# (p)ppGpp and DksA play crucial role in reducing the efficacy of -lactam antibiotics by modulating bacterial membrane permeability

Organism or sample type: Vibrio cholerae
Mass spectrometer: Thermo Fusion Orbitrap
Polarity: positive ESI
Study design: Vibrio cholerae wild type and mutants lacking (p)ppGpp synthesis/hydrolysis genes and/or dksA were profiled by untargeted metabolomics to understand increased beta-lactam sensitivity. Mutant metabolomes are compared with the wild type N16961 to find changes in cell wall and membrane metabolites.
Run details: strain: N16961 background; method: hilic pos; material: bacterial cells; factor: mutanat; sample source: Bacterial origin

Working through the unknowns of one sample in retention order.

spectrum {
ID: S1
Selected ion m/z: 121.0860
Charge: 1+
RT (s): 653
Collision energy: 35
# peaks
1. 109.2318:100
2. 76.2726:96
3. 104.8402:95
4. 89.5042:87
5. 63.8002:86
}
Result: Best ion formula, uncertain: C5H13O3+. A better scan would help confirm this. Much of the strong signal is not assigned to this ion.

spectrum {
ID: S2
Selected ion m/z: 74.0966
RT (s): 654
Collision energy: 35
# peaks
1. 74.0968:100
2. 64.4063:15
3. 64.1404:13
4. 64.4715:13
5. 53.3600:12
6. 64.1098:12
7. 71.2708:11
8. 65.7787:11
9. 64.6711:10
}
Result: Ion formula C4H12N+; adduct and structure open. A better scan would help confirm this.

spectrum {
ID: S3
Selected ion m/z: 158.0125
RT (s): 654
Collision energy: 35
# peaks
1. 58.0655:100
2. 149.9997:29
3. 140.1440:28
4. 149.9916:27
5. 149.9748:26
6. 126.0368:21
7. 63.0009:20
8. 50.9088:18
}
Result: Formula: undetermined. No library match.

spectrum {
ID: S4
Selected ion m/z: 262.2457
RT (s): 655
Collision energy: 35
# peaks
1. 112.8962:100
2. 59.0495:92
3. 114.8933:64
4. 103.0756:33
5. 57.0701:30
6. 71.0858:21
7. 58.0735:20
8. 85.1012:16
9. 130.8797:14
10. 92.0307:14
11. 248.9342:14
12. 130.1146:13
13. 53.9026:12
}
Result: Ion formula C15H33O3+; adduct and structure open. What was isolated is the M+1 isotope of that ion.

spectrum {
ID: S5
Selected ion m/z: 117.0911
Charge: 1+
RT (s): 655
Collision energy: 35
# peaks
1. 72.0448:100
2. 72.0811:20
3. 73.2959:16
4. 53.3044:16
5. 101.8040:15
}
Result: Likely formula C6H12O2 ([M+H]+, ion C6H13O2+). Much of the strong signal is not assigned to this ion.

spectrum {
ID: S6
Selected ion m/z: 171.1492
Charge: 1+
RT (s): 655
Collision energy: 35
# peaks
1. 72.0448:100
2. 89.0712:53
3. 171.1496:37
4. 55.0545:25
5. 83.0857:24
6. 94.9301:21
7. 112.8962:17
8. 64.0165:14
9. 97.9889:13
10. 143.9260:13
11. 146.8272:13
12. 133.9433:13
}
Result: [M+H]+ of C9H18N2O; best candidate, uncertain: 3-Cyclohexyl-1,1-dimethylurea, CN(C)C(=O)NC1CCCCC1. (p = 0.59).
Ranked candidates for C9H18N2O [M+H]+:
  3-Cyclohexyl-1,1-dimethylurea, CN(C)C(=O)NC1CCCCC1: 0.59
  N,N,4,4,6-pentamethyl-5,6-dihydro-1,3-oxazin-2-amine, CC1CC(C)(C)N=C(N(C)C)O1: 0.05
  not listed: 0.36
Assigned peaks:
  55.0545: C4H7+
  72.0448: C3H6NO+
  83.0857: C6H11+
  89.0712: C3H9N2O+
  171.1496: C9H19N2O+ (precursor)

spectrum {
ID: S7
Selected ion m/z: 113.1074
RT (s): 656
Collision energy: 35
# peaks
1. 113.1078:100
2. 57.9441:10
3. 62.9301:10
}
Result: Ion formula C6H13N2+; adduct and structure open. A better scan would help confirm this. The spectrum may be mixed.

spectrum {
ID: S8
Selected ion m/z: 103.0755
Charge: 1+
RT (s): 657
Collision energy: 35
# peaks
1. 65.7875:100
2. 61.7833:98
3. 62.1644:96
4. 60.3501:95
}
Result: Ion formula C5H11O2+; adduct and structure open. A better scan would help confirm this. Much of the strong signal is not assigned to this ion.
